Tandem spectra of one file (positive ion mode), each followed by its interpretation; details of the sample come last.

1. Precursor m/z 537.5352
537.5339 <2> <precursor>
300.3096 <4>
299.3047 <17> <C18H39N2O+>
283.2816 <22>
282.2784 <100> <C18H36NO+>
281.2943 <13> <C18H37N2+>
Result: [M+H]+ of C34H68N2O2; a weak lead is N-[2-(hexadecanoylamino)ethyl]hexadecanamide, CCCCCCCCCCCCCCCC(=O)NCCNC(=O)CCCCCCCCCCCCCCC or something close to it. Confidence 0.68. Retention time: 718 s.
Ranked candidates for C34H68N2O2 [M+H]+: N-[2-(hexadecanoylamino)ethyl]hexadecanamide, CCCCCCCCCCCCCCCC(=O)NCCNC(=O)CCCCCCCCCCCCCCC 0.68; other 0.32

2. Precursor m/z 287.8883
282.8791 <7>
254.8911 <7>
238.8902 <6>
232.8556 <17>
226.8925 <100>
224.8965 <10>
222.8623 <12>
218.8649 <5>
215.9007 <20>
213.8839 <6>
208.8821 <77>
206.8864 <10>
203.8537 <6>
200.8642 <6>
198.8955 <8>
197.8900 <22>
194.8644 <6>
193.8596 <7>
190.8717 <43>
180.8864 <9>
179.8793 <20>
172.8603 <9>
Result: Reads as inorganic or metal-containing ion. Confidence 0.80. Retention time: 798 s.

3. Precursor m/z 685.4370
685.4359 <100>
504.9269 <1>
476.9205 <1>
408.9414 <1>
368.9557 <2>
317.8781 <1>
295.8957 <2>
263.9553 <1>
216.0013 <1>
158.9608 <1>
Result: The ion is C42H63NaO4P+. Another ion of the same compound would help confirm this. Retention time: 704 s.

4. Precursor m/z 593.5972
436.9407 <11>
386.9659 <7>
368.9550 <16>
328.3377 <8>
327.3358 <29> <C20H43N2O+>
311.3116 <19>
310.3094 <100> <C20H40NO+>
309.3271 <17> <C20H41N2+>
263.9564 <12>
195.9684 <16>
158.9646 <7>
Result: [M+H]+ of C38H76N2O2; a weak lead is CCCCCCCCCCCCCCCCCC(=O)NCCNC(=O)CCCCCCCCCCCCCCCCC or something close to it. This scan alone may not settle the call. Confidence 0.70. Retention time: 715 s.
Ranked candidates for C38H76N2O2 [M+H]+: CCCCCCCCCCCCCCCCCC(=O)NCCNC(=O)CCCCCCCCCCCCCCCCC 0.70; other 0.30

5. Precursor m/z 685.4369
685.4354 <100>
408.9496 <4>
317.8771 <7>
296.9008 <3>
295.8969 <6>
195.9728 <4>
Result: The ion is C42H63NaO4P+. Another ion of the same compound would help confirm this. Retention time: 702 s.

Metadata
Mass spectrometer: maXis
Study design: Untargeted LC-MS/MS metabolomics of commercial tea products (green, black, white, oolong, pu'er, matcha), comparing tea brewed in hot water for different times with ethanol-extracted dry tea leaves. Designed as a food metabolomics class project.
Run type: blank
Method: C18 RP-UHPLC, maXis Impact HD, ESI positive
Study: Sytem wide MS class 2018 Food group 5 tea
Tags: tea, food, GFOP
Accession: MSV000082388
